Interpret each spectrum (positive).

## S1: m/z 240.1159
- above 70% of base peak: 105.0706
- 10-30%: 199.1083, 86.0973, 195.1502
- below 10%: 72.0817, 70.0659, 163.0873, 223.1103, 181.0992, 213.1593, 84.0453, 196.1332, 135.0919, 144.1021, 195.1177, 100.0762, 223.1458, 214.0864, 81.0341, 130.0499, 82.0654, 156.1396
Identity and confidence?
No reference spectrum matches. Candidate ion formulas, none certain: C11H18N3OS+, score 0.11. Small ions: 135.0919 C8H11N2+, 105.0706 C8H9+, 86.0973 C5H12N+, 70.0659 C4H8N+. Often a marker: 86.0973 (leucine or isoleucine immonium); isomers are possible. It comes off at 539 s.

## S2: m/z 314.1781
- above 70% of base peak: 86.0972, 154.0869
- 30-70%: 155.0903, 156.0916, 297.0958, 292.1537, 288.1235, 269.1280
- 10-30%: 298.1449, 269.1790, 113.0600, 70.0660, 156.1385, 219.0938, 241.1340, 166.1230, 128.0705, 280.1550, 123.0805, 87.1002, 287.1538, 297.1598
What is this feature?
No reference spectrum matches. No formula scored well. Small ions: 166.1230 C10H16NO+, 156.1385 C9H18NO+, 154.0869 C8H12NO2+, 123.0805 C8H11O+, 113.0600 C6H9O2+, 86.0972 C5H12N+. Often a marker: 86.0972 (leucine or isoleucine immonium); isomers are possible. It comes off at 539 s.

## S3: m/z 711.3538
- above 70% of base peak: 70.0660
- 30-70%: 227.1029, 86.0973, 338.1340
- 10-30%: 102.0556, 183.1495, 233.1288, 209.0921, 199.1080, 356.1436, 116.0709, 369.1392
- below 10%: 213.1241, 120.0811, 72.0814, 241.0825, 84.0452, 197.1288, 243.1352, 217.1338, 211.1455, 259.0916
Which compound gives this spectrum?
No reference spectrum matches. No formula scored well. Small ions: 120.0811 C8H10N+, 116.0709 C5H10NO2+, 102.0556 C4H8NO2+, 86.0973 C5H12N+, 84.0452 C4H6NO+, 72.0814 C4H10N+. Often a marker: 86.0973 (leucine or isoleucine immonium); isomers are possible. It comes off at 534 s.

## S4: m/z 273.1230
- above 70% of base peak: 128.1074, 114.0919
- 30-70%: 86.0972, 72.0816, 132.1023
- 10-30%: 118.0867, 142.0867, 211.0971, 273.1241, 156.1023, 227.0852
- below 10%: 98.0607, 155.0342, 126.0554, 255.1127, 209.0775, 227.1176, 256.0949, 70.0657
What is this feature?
The ion is C15H17N2O3+. Estimated probability 0.96. It comes off at 531 s.
Assigned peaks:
- m/z 273.1241 precursor
- m/z 142.0867 C7H12NO2+
- m/z 126.0554 C6H8NO2+
- m/z 118.0867 C5H12NO2+
- m/z 114.0919 C6H12NO+
- m/z 98.0607 C5H8NO+
- m/z 86.0972 C5H12N+
- m/z 72.0816 C4H10N+

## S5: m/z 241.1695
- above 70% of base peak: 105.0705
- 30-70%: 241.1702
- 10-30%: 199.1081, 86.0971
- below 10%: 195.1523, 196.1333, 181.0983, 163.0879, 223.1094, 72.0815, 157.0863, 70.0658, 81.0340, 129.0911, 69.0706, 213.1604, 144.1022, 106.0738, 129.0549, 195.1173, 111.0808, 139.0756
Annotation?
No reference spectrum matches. Candidate ion formulas, none certain: C16H21N2+, score 0.55. Top candidate: [M+H]+ of C16H20N2. Under C16H21N2+: fragments: 105.0705 C8H9+, 86.0971 C5H12N+, 72.0815 C4H10N+, 70.0658 C4H8N+. It comes off at 540 s.

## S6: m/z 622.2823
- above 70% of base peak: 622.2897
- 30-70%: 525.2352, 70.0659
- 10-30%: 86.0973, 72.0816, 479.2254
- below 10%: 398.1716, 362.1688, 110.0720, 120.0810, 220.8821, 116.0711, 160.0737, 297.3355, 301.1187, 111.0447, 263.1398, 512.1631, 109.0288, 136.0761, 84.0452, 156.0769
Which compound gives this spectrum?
C30H41N5NaO8+; most likely C30H41N5O8 as [M+Na]+. No structure assigned. Another ion of the same compound would help confirm this. Estimated probability 0.77. It comes off at 534 s.
Assigned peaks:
- m/z 622.2897 precursor
- m/z 479.2254 C21H34N3NaO8+•
- m/z 362.1688 C13H24N5O7+
- m/z 301.1187 C16H17N2O4+
- m/z 263.1398 C14H19N2O3+
- m/z 160.0737 C8H11NNaO+
- m/z 156.0769 C6H10N3O2+
- m/z 136.0761 C8H10NO+
- m/z 120.0810 C8H10N+
- m/z 116.0711 C5H10NO2+
- m/z 111.0447 C6H7O2+
- m/z 110.0720 C5H8N3+
- m/z 109.0288 C6H5O2+
- m/z 86.0973 C5H12N+
- m/z 84.0452 C4H6NO+
- m/z 72.0816 C4H10N+
- m/z 70.0659 C4H8N+

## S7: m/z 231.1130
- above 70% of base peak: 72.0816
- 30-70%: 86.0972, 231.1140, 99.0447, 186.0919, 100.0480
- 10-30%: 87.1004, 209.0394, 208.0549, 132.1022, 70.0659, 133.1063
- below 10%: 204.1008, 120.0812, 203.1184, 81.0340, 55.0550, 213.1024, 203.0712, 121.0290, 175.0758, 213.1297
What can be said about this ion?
Tentative composition C13H15N2O2+. Estimated probability 0.57. It comes off at 529 s.
Assigned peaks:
- m/z 231.1140 precursor
- m/z 213.1024 C13H13N2O+ (H2O lost)
- m/z 203.1184 C12H15N2O+ (CO lost)
- m/z 186.0919 C12H12NO+ (CH3NO lost)
- m/z 175.0758 C11H11O2+ (C2H4N2 lost)
- m/z 121.0290 C7H5O2+
- m/z 120.0812 C8H10N+
- m/z 99.0447 C5H7O2+
- m/z 81.0340 C5H5O+
- m/z 72.0816 C4H10N+
- m/z 70.0659 C4H8N+
- m/z 55.0550 C4H7+

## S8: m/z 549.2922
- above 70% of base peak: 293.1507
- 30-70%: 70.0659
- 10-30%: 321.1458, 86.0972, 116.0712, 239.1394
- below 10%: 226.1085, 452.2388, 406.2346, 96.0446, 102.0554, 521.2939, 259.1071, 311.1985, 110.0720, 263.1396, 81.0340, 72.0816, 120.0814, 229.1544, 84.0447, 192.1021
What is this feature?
Tentative composition C27H41N4O8+. Another ion of the same compound would help confirm this. Estimated probability 0.65. It comes off at 540 s.
Assigned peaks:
- m/z 406.2346 C21H32N3O5+
- m/z 321.1458 C16H21N2O5+
- m/z 311.1985 C16H27N2O4+
- m/z 293.1507 C15H21N2O4+
- m/z 263.1396 C14H19N2O3+
- m/z 239.1394 C12H19N2O3+
- m/z 226.1085 C11H16NO4+
- m/z 116.0712 C5H10NO2+
- m/z 110.0720 C5H8N3+
- m/z 102.0554 C4H8NO2+
- m/z 96.0446 C5H6NO+
- m/z 86.0972 C5H12N+
- m/z 70.0659 C4H8N+

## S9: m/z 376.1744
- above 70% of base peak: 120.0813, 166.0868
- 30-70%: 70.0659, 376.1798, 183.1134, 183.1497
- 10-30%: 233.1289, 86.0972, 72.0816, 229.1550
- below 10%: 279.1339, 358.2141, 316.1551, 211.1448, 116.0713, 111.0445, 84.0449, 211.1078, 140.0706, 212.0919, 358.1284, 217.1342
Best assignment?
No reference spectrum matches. No formula scored well. Small ions: 120.0813 C8H10N+, 116.0713 C5H10NO2+, 111.0445 C6H7O2+, 86.0972 C5H12N+, 72.0816 C4H10N+, 70.0659 C4H8N+. Often a marker: 120.0813 (phenylalanine immonium), 86.0972 (leucine or isoleucine immonium), 70.0659 (proline immonium); isomers are possible. It comes off at 534 s.

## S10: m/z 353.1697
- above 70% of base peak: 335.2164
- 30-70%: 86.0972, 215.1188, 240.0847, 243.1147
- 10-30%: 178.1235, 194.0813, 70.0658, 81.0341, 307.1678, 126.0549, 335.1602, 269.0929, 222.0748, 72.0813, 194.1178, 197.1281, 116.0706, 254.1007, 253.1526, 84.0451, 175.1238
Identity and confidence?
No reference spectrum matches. No formula scored well. Neutral losses: H2O to 335.1602. Small ions: 116.0706 C5H10NO2+, 86.0972 C5H12N+, 84.0451 C4H6NO+, 81.0341 C5H5O+, 72.0813 C4H10N+, 70.0658 C4H8N+. Often a marker: 86.0972 (leucine or isoleucine immonium), 70.0658 (proline immonium); isomers are possible. It comes off at 537 s.

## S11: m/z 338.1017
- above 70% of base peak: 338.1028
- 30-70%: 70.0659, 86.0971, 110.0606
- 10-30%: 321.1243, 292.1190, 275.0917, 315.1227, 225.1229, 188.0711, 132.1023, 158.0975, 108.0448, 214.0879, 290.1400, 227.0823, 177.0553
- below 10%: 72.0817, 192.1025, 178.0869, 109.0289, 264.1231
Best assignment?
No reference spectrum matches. Candidate ion formulas, none certain: C19H16NO5+, score 0.62. Under C19H16NO5+: fragments: 214.0879 C13H12NO2+, 188.0711 C11H10NO2+, 177.0553 C10H9O3+, 158.0975 C11H12N+, 110.0606 C6H8NO+, 109.0289 C6H5O2+, 108.0448 C6H6NO+, 70.0659 C4H8N+. It comes off at 531 s.

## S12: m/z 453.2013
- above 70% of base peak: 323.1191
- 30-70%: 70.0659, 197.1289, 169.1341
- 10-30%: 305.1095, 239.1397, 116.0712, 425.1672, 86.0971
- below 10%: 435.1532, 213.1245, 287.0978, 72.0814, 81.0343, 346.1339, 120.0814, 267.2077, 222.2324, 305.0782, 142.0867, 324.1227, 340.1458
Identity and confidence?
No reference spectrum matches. Candidate ion formulas, none certain: C25H29N2O6+, score 0.60. Top candidate: [M+H]+ of C25H28N2O6. Under C25H29N2O6+: assigned ions: 323.1191 C22H15N2O+, 305.1095 C22H13N2+, 239.1397 C12H19N2O3+, 213.1245 C10H17N2O3+, 197.1289 C10H17N2O2+, 169.1341 C9H17N2O+, 116.0712 C5H10NO2+, 86.0971 C5H12N+, 72.0814 C4H10N+, 70.0659 C4H8N+. It comes off at 529 s.

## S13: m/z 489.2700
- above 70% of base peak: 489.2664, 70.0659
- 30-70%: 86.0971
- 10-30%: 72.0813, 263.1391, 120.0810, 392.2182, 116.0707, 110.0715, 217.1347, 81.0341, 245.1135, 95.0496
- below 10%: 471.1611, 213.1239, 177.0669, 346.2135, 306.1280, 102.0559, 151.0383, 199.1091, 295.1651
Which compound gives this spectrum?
Tentative composition C25H37N4O6+. Estimated probability 0.50. It comes off at 533 s.
Candidates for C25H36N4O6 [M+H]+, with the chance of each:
- 29% CC(C)C(NC(=O)C(O)C(N)Cc1ccccc1)C(=O)N1CCCC1C(=O)N1CCCC1C(=O)O
- 71% none of these
Assigned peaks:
- m/z 346.2135 C19H28N3O3+
- m/z 263.1391 C14H19N2O3+
- m/z 245.1135 C10H17N2O5+
- m/z 217.1347 C13H17N2O+
- m/z 213.1239 C10H17N2O3+
- m/z 199.1091 C9H15N2O3+
- m/z 177.0669 C9H9N2O2+
- m/z 120.0810 C8H10N+
- m/z 116.0707 C5H10NO2+
- m/z 110.0715 C5H8N3+
- m/z 102.0559 C4H8NO2+
- m/z 95.0496 C6H7O+
- m/z 86.0971 C5H12N+
- m/z 81.0341 C5H5O+
- m/z 72.0813 C4H10N+
- m/z 70.0659 C4H8N+

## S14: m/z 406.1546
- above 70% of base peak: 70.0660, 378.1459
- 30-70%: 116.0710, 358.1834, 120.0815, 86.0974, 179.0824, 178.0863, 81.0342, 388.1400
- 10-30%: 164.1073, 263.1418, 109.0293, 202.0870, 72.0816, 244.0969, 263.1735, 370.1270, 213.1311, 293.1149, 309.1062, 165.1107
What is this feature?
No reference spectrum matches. No formula scored well. Small ions: 164.1073 C10H14NO+, 120.0815 C8H10N+, 116.0710 C5H10NO2+, 109.0293 C6H5O2+, 81.0342 C5H5O+. Often a marker: 120.0815 (phenylalanine immonium); isomers are possible. It comes off at 526 s.

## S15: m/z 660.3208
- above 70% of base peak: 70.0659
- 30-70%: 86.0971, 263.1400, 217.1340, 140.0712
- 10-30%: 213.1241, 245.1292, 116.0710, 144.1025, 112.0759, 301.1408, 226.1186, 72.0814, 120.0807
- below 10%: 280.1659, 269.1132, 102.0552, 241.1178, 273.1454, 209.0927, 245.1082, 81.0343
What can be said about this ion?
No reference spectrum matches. No formula scored well. Small ions: 144.1025 C7H14NO2+, 140.0712 C7H10NO2+, 116.0710 C5H10NO2+, 112.0759 C6H10NO+, 102.0552 C4H8NO2+, 86.0971 C5H12N+, 81.0343 C5H5O+, 72.0814 C4H10N+, 70.0659 C4H8N+. Often a marker: 86.0971 (leucine or isoleucine immonium), 70.0659 (proline immonium); isomers are possible. It comes off at 527 s.

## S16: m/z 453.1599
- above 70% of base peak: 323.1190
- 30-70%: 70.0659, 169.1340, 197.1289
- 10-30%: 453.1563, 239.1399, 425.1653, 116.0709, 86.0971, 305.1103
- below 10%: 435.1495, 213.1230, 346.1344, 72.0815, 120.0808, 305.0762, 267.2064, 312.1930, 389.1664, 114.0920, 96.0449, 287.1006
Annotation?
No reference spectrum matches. Candidate ion formulas, none certain: C23H25N4O4S+, score 0.09. Small ions: 169.1340 C9H17N2O+, 116.0709 C5H10NO2+, 86.0971 C5H12N+, 70.0659 C4H8N+. Often a marker: 70.0659 (proline immonium); isomers are possible. It comes off at 529 s.

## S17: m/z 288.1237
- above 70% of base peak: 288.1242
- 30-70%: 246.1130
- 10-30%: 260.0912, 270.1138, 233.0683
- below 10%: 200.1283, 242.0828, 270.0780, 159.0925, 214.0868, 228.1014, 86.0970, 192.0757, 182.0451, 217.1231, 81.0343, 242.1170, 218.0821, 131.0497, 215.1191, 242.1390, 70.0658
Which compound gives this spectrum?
Tentative composition C16H18NO4+. A better scan would help confirm this. Estimated probability 0.64. It comes off at 541 s.
Assigned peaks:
- m/z 288.1242 precursor
- m/z 270.1138 C16H16NO3+ (H2O lost)
- m/z 246.1130 C14H16NO3+ (C2H2O lost)
- m/z 242.0828 C14H12NO3+ (C2H6O lost)
- m/z 233.0683 C12H11NO4+•
- m/z 218.0821 C12H12NO3+ (C4H6O lost)
- m/z 217.1231 C14H17O2+ (C2HNO2 lost)
- m/z 214.0868 C13H12NO2+ (C3H6O2 lost)
- m/z 182.0451 C8H8NO4+
- m/z 131.0497 C9H7O+
- m/z 86.0970 C5H12N+
- m/z 81.0343 C5H5O+
- m/z 70.0658 C4H8N+

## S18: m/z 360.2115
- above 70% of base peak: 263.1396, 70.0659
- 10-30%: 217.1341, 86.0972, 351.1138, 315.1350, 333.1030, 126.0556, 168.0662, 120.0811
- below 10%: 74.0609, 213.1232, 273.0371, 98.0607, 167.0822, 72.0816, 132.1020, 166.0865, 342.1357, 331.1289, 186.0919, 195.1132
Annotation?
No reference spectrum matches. No formula scored well. Small ions: 132.1020 C6H14NO2+, 126.0556 C6H8NO2+, 120.0811 C8H10N+, 98.0607 C5H8NO+, 86.0972 C5H12N+, 70.0659 C4H8N+. Often a marker: 86.0972 (leucine or isoleucine immonium), 70.0659 (proline immonium); isomers are possible. It comes off at 529 s.

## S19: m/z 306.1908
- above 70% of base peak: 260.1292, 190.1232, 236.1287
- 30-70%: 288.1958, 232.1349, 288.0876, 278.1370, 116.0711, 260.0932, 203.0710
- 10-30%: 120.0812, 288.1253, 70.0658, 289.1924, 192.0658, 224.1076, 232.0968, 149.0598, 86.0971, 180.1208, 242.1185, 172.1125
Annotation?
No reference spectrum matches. No formula scored well. Small ions: 172.1125 C12H14N+, 120.0812 C8H10N+, 116.0711 C5H10NO2+, 86.0971 C5H12N+, 70.0658 C4H8N+. Often a marker: 120.0812 (phenylalanine immonium), 86.0971 (leucine or isoleucine immonium), 70.0658 (proline immonium); isomers are possible. It comes off at 540 s.

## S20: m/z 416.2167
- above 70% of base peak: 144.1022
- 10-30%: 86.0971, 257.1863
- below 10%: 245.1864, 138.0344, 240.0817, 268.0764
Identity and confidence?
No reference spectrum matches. Candidate ion formulas, none certain: C22H30N3O5+, score 0.11. Small ions: 144.1022 C7H14NO2+, 86.0971 C5H12N+. Often a marker: 86.0971 (leucine or isoleucine immonium); isomers are possible. It comes off at 527 s.

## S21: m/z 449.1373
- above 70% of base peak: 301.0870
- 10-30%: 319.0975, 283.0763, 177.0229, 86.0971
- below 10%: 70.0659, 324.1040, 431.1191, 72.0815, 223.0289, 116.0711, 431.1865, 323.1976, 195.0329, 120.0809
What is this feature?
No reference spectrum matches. Candidate ion formulas, none certain: C21H25N2O7S+, score 0.64. Top candidate: [M+H]+ of C21H24N2O7S. Under C21H25N2O7S+: peaks explained: 177.0229 C6H9O4S+, 86.0971 C5H12N+, 70.0659 C4H8N+. It comes off at 525 s.

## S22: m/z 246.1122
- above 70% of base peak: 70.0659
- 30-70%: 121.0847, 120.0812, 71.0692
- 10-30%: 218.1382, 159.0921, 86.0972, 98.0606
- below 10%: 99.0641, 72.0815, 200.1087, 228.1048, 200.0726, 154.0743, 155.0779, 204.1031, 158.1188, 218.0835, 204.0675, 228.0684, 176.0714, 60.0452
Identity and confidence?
Tentative composition C14H16NO3+. Estimated probability 0.81. It comes off at 538 s.
Assigned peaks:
- m/z 204.1031 C12H14NO2+ (C2H2O lost)
- m/z 200.1087 C13H14NO+ (CH2O2 lost)
- m/z 120.0812 C8H10N+
- m/z 98.0606 C5H8NO+
- m/z 72.0815 C4H10N+
- m/z 70.0659 C4H8N+

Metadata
Source given for the study: cereal vinegar sediment (food)
Acquired on: Q Exactive HF-X
Study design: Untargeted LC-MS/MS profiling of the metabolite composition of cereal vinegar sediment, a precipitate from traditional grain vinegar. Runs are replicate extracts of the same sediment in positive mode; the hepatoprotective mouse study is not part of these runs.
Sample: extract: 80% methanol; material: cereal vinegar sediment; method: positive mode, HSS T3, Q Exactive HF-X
Study: LC-MS raw data for cereal vinegar sediments
MassIVE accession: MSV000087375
